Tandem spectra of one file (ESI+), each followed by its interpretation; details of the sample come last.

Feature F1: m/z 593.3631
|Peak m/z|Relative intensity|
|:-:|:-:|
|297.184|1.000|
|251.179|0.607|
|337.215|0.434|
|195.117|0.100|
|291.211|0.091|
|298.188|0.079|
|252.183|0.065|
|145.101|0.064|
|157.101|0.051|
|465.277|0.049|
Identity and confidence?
Possibly a dimer of the ion at 297.184. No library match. No formula scored well. Low-mass fragments fit 157.101 C12H13+, 145.101 C11H13+. Elutes at 10.0 min.

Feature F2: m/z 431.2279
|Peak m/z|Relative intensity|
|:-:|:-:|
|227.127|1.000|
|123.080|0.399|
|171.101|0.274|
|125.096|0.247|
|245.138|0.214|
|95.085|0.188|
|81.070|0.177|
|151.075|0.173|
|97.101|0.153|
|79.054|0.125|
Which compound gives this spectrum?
Tentative composition C21H35O9+. Elutes at 10.0 min.
Peaks:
- 79.054: C6H7+
- 81.070: C6H9+
- 95.085: C7H11+
- 97.101: C7H13+
- 123.080: C8H11O+
- 125.096: C8H13O+
- 151.075: C9H11O2+
- 171.101: C9H15O3+
- 227.127: C12H19O4+
- 245.138: C12H21O5+

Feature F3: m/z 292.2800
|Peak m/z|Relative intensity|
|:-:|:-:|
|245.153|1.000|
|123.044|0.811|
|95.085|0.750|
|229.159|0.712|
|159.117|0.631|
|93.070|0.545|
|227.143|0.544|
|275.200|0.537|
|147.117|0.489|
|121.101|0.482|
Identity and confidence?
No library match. No formula scored well. Elutes at 10.0 min.

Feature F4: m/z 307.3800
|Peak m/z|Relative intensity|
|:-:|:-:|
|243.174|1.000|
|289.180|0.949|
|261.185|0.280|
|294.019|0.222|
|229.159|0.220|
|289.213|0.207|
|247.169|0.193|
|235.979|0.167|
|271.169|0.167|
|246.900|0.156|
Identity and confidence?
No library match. No formula scored well. Elutes at 10.0 min.

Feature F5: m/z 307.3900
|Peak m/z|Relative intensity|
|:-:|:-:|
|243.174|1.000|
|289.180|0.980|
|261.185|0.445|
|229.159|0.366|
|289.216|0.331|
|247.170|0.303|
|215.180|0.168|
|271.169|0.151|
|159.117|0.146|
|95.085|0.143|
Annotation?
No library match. No formula scored well. Low-mass fragments fit 95.085 C7H11+. Elutes at 10.1 min.

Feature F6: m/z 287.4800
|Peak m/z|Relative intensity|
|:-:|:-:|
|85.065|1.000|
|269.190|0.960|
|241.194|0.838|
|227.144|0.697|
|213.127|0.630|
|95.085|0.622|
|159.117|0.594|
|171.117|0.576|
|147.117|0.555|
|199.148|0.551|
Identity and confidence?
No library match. No formula scored well. Low-mass fragments fit 85.065 C5H9O+. Elutes at 10.1 min.

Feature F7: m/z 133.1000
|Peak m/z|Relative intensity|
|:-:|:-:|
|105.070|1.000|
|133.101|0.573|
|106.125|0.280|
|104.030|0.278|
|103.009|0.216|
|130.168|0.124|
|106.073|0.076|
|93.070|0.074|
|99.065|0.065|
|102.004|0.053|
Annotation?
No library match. No formula scored well. Neutral losses: C2H4 to 105.070. Low-mass fragments fit 105.070 C8H9+, 93.070 C7H9+. Elutes at 10.1 min.

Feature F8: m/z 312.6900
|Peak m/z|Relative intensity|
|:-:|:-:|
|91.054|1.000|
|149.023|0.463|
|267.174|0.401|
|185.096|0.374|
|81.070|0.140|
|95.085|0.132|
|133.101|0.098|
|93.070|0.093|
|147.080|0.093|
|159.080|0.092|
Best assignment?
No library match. No formula scored well. Low-mass fragments fit 95.085 C7H11+, 93.070 C7H9+, 91.054 C7H7+, 81.070 C6H9+. Elutes at 10.1 min.

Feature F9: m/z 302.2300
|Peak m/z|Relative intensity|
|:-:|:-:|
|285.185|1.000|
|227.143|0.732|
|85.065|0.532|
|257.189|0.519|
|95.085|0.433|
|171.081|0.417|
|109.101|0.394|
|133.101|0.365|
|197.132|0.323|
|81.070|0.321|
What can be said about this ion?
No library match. No formula scored well. Low-mass fragments fit 95.085 C7H11+, 85.065 C5H9O+, 81.070 C6H9+. Elutes at 10.1 min.

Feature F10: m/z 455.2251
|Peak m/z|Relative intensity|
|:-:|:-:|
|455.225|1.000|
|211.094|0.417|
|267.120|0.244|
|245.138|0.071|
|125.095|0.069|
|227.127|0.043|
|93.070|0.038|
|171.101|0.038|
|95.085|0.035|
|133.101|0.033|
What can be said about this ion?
Tentative composition C21H36NaO9+. Elutes at 10.1 min.
Peaks:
- 93.070: C7H9+
- 95.085: C7H11+
- 125.095: C8H13O+
- 133.101: C10H13+
- 171.101: C9H15O3+
- 211.094: C9H16NaO4+
- 227.127: C12H19O4+
- 245.138: C12H21O5+
- 267.120: C12H20NaO5+
- 455.225: C21H36NaO9+ (precursor)

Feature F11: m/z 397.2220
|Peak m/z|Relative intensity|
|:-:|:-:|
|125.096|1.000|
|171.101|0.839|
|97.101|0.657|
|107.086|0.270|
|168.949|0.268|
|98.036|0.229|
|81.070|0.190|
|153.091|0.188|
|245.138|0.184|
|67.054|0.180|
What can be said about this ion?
Tentative composition C21H33O7+. Confidence 0.63. Elutes at 10.1 min.
Peaks:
- 67.054: C5H7+
- 81.070: C6H9+
- 97.101: C7H13+
- 107.086: C8H11+
- 125.096: C8H13O+
- 153.091: C9H13O2+
- 171.101: C9H15O3+
- 245.138: C12H21O5+

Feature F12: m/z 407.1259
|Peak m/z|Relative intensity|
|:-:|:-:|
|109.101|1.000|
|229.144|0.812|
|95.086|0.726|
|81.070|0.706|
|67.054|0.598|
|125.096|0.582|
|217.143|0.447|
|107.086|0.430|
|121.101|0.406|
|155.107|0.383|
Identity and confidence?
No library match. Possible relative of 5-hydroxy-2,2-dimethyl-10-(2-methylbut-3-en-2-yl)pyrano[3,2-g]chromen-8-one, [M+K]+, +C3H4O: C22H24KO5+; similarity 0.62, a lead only. Candidate ion formulas, none certain: C19H23N2O6S+ (score 0.10, explains 92%). Low-mass fragments fit 155.107 C9H15O2+, 125.096 C8H13O+, 121.101 C9H13+, 109.101 C8H13+, 107.086 C8H11+, 95.086 C7H11+, 81.070 C6H9+, 67.054 C5H7+. Elutes at 10.1 min.

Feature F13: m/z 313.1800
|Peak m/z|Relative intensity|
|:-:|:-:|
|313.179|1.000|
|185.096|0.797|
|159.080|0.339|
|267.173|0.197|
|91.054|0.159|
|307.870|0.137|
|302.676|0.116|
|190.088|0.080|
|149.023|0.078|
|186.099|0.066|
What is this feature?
C20H25O3+; most likely C20H24O3 as [M+H]+. No structure assigned. Confidence 0.85. Elutes at 10.1 min.
Peaks:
- 91.054: C7H7+
- 149.023: C8H5O3+
- 159.080: C11H11O+
- 185.096: C13H13O+
- 267.173: C19H23O+ (loss of CH2O2)
- 313.179: C20H25O3+ (precursor)

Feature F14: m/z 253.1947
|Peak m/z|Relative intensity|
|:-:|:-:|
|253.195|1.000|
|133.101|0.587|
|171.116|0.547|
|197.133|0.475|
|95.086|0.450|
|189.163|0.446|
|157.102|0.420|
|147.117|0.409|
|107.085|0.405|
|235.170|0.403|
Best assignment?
Tentative composition C19H25+. Confidence 0.82. Elutes at 10.1 min.
Peaks:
- 95.086: C7H11+
- 107.085: C8H11+
- 133.101: C10H13+
- 147.117: C11H15+
- 157.102: C12H13+ (loss of C7H12)
- 171.116: C13H15+ (loss of C6H10)
- 189.163: C14H21+ (loss of C5H4)
- 197.133: C15H17+ (loss of C4H8)
- 253.195: C19H25+ (precursor)

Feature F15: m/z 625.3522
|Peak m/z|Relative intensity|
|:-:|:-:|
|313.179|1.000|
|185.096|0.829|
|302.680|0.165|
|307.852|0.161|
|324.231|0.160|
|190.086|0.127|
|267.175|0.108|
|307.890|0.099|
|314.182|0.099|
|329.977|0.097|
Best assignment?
C40H49O6+; most likely C20H24O3 as [2M+H]+. No structure assigned. Another ion of the same compound would help confirm this. Confidence 0.73. Elutes at 10.1 min.
Peaks:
- 185.096: C13H13O+
- 267.175: C19H23O+
- 313.179: C20H25O3+

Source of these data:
The study covers: Bacteria, Fungi
Mass spectrometer: Q Exactive Plus
Preparation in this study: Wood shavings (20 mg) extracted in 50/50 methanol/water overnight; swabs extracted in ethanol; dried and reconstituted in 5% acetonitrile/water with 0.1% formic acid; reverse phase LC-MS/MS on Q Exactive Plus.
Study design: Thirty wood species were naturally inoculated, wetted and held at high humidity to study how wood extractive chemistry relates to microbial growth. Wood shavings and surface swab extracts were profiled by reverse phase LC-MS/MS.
Extract: 50% methanol soak
Material: wood shavings extract
Method: reverse phase LC-MS/MS, Q Exactive Plus
Study: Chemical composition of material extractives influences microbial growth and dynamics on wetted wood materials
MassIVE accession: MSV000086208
